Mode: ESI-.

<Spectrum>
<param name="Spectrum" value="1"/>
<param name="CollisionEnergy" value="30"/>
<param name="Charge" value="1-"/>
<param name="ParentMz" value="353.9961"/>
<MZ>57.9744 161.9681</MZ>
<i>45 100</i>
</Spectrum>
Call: Reads as inorganic or metal-containing ion. This scan alone may not settle the call. Confidence 0.78. Observed at 5.0 min.

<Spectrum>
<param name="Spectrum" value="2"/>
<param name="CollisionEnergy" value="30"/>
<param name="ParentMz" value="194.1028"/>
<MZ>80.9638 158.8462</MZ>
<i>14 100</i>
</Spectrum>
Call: Ion formula probably C7H16NO5-. This scan alone may not settle the call. Observed at 5.0 min.

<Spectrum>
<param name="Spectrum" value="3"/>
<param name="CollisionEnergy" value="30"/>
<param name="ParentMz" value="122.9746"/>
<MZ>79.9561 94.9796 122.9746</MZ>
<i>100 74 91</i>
<annotation>"" "CH3O3S- (loss of CO)" "C2H3O4S- precursor"</annotation>
</Spectrum>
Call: Likely formula C2H4O4S ([M-H]-, ion C2H3O4S-). Confidence 1.00. Observed at 5.0 min.
Chance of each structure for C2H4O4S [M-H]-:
39% Sulfoacetaldehyde, O=CCS(=O)(=O)O
4% oxirane-2-sulfonic acid, O=S(=O)(O)C1CO1
57% not listed

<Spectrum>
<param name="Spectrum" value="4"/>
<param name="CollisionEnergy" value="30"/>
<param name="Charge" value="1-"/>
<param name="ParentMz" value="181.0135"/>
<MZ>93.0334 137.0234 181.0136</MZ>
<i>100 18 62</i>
<annotation>"C6H5O- (loss of C2O4)" "C7H5O3- (loss of CO2)" "C8H5O5- precursor"</annotation>
</Spectrum>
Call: Likely formula C8H6O5 ([M-H]-, ion C8H5O5-). Confidence 0.86. Observed at 5.1 min.
Chance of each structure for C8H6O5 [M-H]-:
22% 2-hydroxyisophthalic acid, O=C(O)c1cccc(C(=O)O)c1O
8% 4-Hydroxyisophthalic acid, O=C(O)c1ccc(O)c(C(=O)O)c1
7% 5-Hydroxyisophthalic acid, O=C(O)c1cc(O)cc(C(=O)O)c1
6% 3-Hydroxyphthalic acid, O=C(O)c1cccc(O)c1C(=O)O
5% 2-Hydroxyterephthalic acid, O=C(O)c1ccc(C(=O)O)c(O)c1
52% not listed

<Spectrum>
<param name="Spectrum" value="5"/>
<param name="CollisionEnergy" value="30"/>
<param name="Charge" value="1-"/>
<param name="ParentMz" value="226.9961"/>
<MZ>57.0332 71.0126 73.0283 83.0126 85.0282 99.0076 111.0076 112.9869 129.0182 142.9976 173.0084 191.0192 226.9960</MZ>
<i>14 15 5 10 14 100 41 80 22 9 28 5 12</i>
<annotation>"C3H5O- (loss of C3H3ClO6)" "C3H3O2- (loss of C3H5ClO5)" "C3H5O2- (loss of C3H3ClO5)" "C4H3O2- (loss of C2H5ClO5)" "C4H5O2- (loss of C2H3ClO5)" "C4H3O3- (loss of C2H5ClO4)" "C5H3O3- (loss of CH5ClO4)" "C4HO4- (loss of C2H7ClO3)" "C5H5O4- (loss of CH3ClO3)" "C5H3O5- (loss of CH5ClO2)" "C6H5O6- (loss of H3ClO)" "C6H7O7- (loss of HCl)" "C6H8ClO7- precursor"</annotation>
</Spectrum>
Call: Likely formula C6H9ClO7 ([M-H]-, ion C6H8ClO7-). Confidence 0.81. Observed at 5.1 min.
Chance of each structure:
8% O=C1OC(C(O)CO)C2(O)OC12O as [M+Cl]-
7% 5-[(1S)-1,2-dihydroxyethyl]-4-hydroperoxyoxolane-2,3-dione, O=C1OC(C(O)CO)C(OO)C1=O as [M+Cl]-
6% 5-[(1S)-1,2-dihydroxyethyl]-3,3-dihydroxyoxolane-2,4-dione, O=C1OC(C(O)CO)C(=O)C1(O)O as [M+Cl]-
4% O=C(O)C(O)C(O)C(Cl)C(O)C(=O)O as [M-H]- (in silico)
75% not listed

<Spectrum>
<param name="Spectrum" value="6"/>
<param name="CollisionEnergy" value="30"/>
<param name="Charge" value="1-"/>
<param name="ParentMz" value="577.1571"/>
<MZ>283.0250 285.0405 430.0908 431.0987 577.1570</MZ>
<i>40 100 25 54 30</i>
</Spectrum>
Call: [M-H]- of C27H30O14; probably Kaempferitrin, CC1OC(Oc2cc(O)c3c(=O)c(OC4OC(C)C(O)C(O)C4O)c(-c4ccc(O)cc4)oc3c2)C(O)C(O)C1O or a near isomer. Observed at 5.1 min.

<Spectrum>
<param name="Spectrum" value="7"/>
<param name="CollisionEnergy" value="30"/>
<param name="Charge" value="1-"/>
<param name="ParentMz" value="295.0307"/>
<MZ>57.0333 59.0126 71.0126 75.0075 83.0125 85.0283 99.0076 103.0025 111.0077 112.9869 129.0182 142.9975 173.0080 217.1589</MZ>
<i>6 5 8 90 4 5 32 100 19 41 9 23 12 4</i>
<annotation>"C3H5O-" "C2H3O2-" "C3H3O2-" "C2H3O3-" "C4H3O2-" "C4H5O2-" "C4H3O3- (loss of C5H8O8)" "C3H3O4- (loss of C6H8O7)" "C5H3O3- (loss of C4H8O8)" "C4HO4- (loss of C5H10O7)" "C5H5O4- (loss of C4H6O7)" "C5H3O5- (loss of C4H8O6)" "C6H5O6- (loss of C3H6O5)" ""</annotation>
</Spectrum>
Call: Likely formula C9H12O11 ([M-H]-, ion C9H11O11-). Confidence 0.82. Observed at 5.1 min.

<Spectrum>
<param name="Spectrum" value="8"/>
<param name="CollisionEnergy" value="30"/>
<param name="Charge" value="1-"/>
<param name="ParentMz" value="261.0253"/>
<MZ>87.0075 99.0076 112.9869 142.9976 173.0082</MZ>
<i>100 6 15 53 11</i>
<annotation>"C3H3O3- (loss of C6H6O6)" "C4H3O3- (loss of C5H6O6)" "C4HO4- (loss of C5H8O5)" "C5H3O5- (loss of C4H6O4)" "C6H5O6- (loss of C3H4O3)"</annotation>
</Spectrum>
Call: Likely formula C9H10O9 ([M-H]-, ion C9H9O9-). Confidence 0.86. Observed at 5.1 min.

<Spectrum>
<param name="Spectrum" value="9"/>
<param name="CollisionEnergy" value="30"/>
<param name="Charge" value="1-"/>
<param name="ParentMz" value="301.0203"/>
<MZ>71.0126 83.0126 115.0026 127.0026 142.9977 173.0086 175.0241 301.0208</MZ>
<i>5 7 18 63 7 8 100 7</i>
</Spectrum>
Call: Composition C11H9O10-; not identified further. This ion alone may not settle the call. Observed at 5.2 min.

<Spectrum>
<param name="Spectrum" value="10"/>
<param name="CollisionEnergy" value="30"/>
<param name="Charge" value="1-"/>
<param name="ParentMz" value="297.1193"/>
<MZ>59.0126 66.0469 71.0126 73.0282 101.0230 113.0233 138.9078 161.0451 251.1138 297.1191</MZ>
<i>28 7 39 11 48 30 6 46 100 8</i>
<annotation>"C2H3O2-" "" "C3H3O2-" "C3H5O2-" "C4H5O3- (loss of C7H16O6)" "C5H5O3- (loss of C6H16O6)" "" "C6H9O5- (loss of C5H12O4)" "" "C11H21O9- precursor"</annotation>
</Spectrum>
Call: Composition C11H21O9-; not identified further. Confidence 1.00. Observed at 5.3 min.

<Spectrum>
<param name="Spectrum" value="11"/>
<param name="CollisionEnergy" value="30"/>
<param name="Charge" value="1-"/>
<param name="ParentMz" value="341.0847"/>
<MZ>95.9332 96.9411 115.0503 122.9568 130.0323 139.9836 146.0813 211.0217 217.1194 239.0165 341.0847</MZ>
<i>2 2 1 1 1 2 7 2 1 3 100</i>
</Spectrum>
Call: Low-mass fragments fit 146.0813 C6H12NO3-. Ranked ion formulas (unconfirmed): C11H21N2O6S2-, score 0.23. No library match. Observed at 5.3 min.

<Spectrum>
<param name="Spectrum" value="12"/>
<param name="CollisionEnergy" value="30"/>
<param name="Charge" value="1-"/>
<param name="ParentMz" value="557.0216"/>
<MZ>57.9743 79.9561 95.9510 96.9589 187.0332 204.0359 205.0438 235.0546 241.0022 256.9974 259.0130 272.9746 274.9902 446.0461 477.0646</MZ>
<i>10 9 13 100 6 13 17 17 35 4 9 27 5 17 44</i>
<annotation>"CNS-" "" "" "HO4S-" "" "" "C6H9N2O6-" "" "C9H7NO5S-•" "" "" "" "" "C17H18O12S-•" ""</annotation>
</Spectrum>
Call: Ion formula probably C17H21N2O13S3-. Confidence 0.62. Observed at 5.3 min.
Chance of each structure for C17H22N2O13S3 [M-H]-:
15% COn1cc(CC(=NOS(=O)(=O)O)SC2OC(CO)C(O)C(OS(=O)(=O)O)C2O)c2ccccc21 (in silico)
85% not listed

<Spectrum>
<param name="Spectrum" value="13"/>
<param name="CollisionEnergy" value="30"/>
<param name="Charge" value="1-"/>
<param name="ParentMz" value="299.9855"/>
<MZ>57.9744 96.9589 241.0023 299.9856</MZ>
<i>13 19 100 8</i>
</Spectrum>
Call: Ion formula probably C7H10NO8S2-. Observed at 5.3 min.

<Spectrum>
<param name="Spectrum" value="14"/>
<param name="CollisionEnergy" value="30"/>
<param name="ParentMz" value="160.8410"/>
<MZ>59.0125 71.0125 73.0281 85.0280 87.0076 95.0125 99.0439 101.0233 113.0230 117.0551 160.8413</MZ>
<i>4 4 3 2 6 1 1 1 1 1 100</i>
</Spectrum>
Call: Formula: undetermined. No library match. Observed at 5.3 min.

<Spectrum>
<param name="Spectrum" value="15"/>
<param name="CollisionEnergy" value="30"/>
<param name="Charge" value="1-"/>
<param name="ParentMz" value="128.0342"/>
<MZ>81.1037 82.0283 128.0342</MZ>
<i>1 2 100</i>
<annotation>"" "C4H4NO- (loss of CH2O2)" "C5H6NO3- precursor"</annotation>
</Spectrum>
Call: Composition C5H6NO3-; not identified further. This scan alone may not settle the call. Confidence 0.96. Observed at 5.3 min.

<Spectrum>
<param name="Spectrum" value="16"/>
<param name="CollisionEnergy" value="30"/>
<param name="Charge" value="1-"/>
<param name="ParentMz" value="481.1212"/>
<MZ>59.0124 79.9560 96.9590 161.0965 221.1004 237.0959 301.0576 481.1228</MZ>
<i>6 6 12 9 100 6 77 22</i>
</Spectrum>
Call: Mass differences fit C6H12O6 to 301.0576. Low-mass fragments fit 59.0124 C2H3O2-. Formula: undetermined. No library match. Observed at 5.4 min.

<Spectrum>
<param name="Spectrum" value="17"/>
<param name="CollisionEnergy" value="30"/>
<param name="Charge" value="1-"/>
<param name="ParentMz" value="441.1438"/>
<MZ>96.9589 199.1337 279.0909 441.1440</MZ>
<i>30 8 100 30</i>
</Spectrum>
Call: Ranked ion formulas (unconfirmed): C18H25N4O7S-, score 0.09. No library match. Observed at 5.4 min.

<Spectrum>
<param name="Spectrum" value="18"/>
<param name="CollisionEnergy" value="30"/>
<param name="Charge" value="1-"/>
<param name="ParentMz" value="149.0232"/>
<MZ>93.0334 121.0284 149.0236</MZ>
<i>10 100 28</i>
<annotation>"C6H5O- (loss of C2O2)" "C7H5O2- (loss of CO)" "C8H5O3- precursor"</annotation>
</Spectrum>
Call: Ion formula probably C8H5O3-. Confidence 0.90. Observed at 5.5 min.

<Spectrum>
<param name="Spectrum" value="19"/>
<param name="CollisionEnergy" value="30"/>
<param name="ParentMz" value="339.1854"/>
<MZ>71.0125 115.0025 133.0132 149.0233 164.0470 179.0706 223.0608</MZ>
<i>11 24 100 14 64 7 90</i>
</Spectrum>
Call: Ranked ion formulas (unconfirmed): C15H31O6S-, score 0.65. The first would be C15H32O6S as [M-H]-. Under C15H31O6S-: assigned ions: 223.0608 C8H15O5S-, 179.0706 C10H11O3-, 133.0132 C4H5O5-, 115.0025 C4H3O4-, 71.0125 C3H3O2-. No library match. The spectrum may be mixed. Observed at 5.5 min.

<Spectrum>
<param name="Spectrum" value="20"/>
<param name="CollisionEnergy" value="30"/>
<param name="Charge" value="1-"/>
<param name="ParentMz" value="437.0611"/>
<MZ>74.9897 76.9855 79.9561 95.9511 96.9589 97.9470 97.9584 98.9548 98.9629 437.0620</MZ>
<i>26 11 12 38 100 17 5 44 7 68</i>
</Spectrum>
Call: Reads as inorganic or metal-containing ion. Confidence 0.80. Observed at 5.5 min.

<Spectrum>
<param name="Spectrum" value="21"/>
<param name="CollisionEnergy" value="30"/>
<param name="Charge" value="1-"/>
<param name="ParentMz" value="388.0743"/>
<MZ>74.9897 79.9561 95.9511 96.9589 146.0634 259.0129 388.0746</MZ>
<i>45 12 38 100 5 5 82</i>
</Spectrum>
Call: Ranked ion formulas (unconfirmed): C12H22NO9S2-, score 0.71. The first would be C12H23NO9S2 as [M-H]-. Under C12H22NO9S2-: main product ions: 146.0634 C6H12NOS-, 96.9589 HO4S-, 74.9897 C2H3OS-. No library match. Observed at 5.5 min.

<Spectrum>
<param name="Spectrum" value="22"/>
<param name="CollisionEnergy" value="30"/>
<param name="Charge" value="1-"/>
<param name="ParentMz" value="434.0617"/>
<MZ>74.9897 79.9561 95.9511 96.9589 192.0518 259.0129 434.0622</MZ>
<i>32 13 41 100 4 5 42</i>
<annotation>"C2H3OS-" "" "" "HO4S-" "C7H14NOS2-" "C7H15O4S3- (loss of C6H9NO5)" "C13H24NO9S3- precursor"</annotation>
</Spectrum>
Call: [M-H]- of C13H25NO9S3; best candidate, uncertain: 5-Methylthio-n-pentyl glucosinolate, CSCCCCCC(=NOS(=O)(=O)O)SC1OC(CO)C(O)C(O)C1O. Confidence 0.68. Observed at 5.5 min.
Chance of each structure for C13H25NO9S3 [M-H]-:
68% 5-Methylthio-n-pentyl glucosinolate, CSCCCCCC(=NOS(=O)(=O)O)SC1OC(CO)C(O)C(O)C1O
32% not listed

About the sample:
Organism: Arabidopsis thaliana
Mass spectrometer: Thermo Q Exactive HF hybrid Orbitrap
Sample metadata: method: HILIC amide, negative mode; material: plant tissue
Dataset: Arabidopsis Nit1 knockout metabolomics
Repository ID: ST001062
